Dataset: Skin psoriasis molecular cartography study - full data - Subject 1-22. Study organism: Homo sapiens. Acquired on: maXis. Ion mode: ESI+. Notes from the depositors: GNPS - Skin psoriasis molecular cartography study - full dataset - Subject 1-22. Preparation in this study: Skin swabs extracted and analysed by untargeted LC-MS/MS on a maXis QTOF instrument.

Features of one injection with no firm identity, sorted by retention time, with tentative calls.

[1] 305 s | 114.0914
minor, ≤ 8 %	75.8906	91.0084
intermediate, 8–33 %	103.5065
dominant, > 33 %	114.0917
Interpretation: Ion formula probably C6H12NO+. A better scan would help confirm this.

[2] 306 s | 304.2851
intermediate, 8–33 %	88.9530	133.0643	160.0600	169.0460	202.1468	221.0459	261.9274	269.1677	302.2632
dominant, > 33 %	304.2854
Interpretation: Ion formula probably C17H38NO3+. A better scan would help confirm this. Much of the strong signal is not assigned to this ion.

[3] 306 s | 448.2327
intermediate, 8–33 %	134.0681	241.1938 [C18H25+]	279.1299	279.1360	280.1150	298.1352	299.1361	419.0619
dominant, > 33 %	133.0657 [C9H9O+]	297.1332 [C15H21O6+ (C9H13NO lost)]
Interpretation: Ion formula probably C24H34NO7+. Another ion of the same compound would help confirm this.

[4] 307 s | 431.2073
intermediate, 8–33 %	129.0525	134.0675	147.0664	186.1261	225.7974	279.1217 [C15H19O5+ (C9H12O2 lost)]	281.1408	298.1355
dominant, > 33 %	133.0652 [C9H9O+]	297.1347 [C15H21O6+ (C9H10O lost)]
Interpretation: Ion formula probably C24H31O7+. A better scan would help confirm this.

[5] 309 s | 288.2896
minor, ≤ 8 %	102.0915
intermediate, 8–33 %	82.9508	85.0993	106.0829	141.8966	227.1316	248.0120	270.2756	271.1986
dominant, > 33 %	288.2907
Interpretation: Ion formula probably C17H38NO2+.

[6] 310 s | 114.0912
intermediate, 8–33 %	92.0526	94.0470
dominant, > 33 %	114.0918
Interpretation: Composition C6H12NO+; not identified further. A better scan would help confirm this.

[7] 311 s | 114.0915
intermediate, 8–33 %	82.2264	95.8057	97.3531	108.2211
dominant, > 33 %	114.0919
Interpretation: Composition C6H12NO+; not identified further. A better scan would help confirm this.

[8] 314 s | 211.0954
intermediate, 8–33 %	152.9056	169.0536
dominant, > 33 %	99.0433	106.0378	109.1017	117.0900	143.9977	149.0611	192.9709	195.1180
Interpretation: Ion formula probably C11H15O4+. A better scan would help confirm this.

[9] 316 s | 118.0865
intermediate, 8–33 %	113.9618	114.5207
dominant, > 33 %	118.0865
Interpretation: Ion formula probably C5H12NO2+. A better scan would help confirm this.

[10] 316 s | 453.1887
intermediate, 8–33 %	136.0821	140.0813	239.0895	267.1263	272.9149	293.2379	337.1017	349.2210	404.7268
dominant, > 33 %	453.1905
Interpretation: Ion formula probably C24H30NaO7+. Another ion of the same compound would help confirm this.

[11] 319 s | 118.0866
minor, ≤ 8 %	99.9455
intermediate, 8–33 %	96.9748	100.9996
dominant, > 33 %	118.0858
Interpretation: Ion formula probably C5H12NO2+. A better scan would help confirm this.

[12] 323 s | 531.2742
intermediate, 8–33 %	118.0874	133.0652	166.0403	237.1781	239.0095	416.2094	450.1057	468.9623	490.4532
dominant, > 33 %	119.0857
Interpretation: Fragments with one fitting formula: 119.0857 C9H11+, 118.0874 C5H12NO2+.

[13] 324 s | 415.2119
minor, ≤ 8 %	101.0616	113.9427	307.1003
intermediate, 8–33 %	105.0860	107.0854 [C8H11+]	120.0900	281.1369 [C15H21O5+ (C9H10O lost)]	415.2125 [precursor]
dominant, > 33 %	119.0864 [C9H11+]	135.0798 [C9H11O+]
Interpretation: C24H31O6+; most likely C24H30O6 as [M+H]+. No structure assigned.

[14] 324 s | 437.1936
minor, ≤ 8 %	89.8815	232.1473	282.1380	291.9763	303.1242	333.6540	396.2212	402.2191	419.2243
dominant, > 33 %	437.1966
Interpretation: Composition C24H30NaO6+; not identified further. Another ion of the same compound would help confirm this.

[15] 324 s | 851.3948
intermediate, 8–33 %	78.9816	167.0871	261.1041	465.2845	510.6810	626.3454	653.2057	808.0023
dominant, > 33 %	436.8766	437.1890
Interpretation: Ion formula probably C48H60NaO12+. A better scan would help confirm this. Much of the strong signal is not assigned to this ion.

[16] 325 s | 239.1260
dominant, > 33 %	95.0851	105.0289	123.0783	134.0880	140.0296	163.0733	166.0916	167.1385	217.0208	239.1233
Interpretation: Ion formula probably C13H19O4+. A better scan would help confirm this. Much of the strong signal is not assigned to this ion.

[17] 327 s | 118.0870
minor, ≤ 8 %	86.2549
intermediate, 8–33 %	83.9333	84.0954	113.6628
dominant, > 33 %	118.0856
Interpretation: Ion formula probably C5H12NO2+. A better scan would help confirm this.

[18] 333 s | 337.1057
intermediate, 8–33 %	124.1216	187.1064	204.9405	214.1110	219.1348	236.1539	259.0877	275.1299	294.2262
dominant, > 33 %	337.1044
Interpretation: Ion formula probably C18H18NaO5+. Another ion of the same compound would help confirm this.

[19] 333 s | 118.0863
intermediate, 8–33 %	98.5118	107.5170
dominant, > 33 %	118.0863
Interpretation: Ion formula probably C5H12NO2+. A better scan would help confirm this.

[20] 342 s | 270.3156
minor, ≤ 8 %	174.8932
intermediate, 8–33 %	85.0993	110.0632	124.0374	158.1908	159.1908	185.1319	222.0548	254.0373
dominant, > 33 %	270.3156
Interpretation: Composition C18H40N+; not identified further.

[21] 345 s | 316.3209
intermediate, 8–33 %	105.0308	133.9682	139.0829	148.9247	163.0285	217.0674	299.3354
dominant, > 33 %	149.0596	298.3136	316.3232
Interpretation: Ion formula probably C19H42NO2+. Much of the strong signal is not assigned to this ion.

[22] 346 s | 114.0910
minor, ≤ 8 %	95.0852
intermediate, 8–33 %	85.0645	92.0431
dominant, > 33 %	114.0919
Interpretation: Composition C6H12NO+; not identified further.

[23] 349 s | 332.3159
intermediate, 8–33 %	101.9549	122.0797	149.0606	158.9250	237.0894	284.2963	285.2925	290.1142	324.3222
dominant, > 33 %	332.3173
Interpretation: Ion formula probably C19H42NO3+. This spectrum alone may not be enough to confirm it.

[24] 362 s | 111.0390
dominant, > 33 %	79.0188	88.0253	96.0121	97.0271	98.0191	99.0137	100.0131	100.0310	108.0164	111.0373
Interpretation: Unknown.

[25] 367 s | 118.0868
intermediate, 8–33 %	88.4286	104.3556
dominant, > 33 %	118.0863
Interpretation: Ion formula probably C5H12NO2+. A better scan would help confirm this.

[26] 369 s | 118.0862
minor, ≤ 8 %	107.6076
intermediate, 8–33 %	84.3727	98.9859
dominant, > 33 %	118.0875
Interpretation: Ion formula probably C5H12NO2+. A better scan would help confirm this.

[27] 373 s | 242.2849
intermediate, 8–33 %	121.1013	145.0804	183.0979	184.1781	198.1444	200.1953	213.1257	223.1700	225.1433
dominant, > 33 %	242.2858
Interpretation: Composition C16H36N+; not identified further. A better scan would help confirm this.

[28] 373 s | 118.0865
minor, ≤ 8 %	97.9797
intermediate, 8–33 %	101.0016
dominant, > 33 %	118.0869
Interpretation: Ion formula probably C5H12NO2+. A better scan would help confirm this.

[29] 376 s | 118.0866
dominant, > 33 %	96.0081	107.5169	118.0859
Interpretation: Ion formula probably C5H12NO2+. A better scan would help confirm this.

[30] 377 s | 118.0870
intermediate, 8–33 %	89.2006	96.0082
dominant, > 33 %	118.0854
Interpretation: Ion formula probably C5H12NO2+. A better scan would help confirm this.

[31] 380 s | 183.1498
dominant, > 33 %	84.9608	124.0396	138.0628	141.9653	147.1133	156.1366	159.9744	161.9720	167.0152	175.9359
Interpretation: Ion formula probably C10H19N2O+. A better scan would help confirm this. Much of the strong signal is not assigned to this ion.

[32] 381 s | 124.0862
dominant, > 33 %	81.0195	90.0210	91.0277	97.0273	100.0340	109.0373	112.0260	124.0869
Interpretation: Ion formula probably C6H10N3+. A better scan would help confirm this. Much of the strong signal is not assigned to this ion.

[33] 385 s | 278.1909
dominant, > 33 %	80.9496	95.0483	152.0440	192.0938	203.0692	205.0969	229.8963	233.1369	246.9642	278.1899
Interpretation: Ion formula probably C20H24N+. A better scan would help confirm this. Much of the strong signal is not assigned to this ion.

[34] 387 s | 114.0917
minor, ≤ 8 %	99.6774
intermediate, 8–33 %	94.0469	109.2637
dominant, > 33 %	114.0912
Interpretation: Ion formula probably C6H12NO+. A better scan would help confirm this.
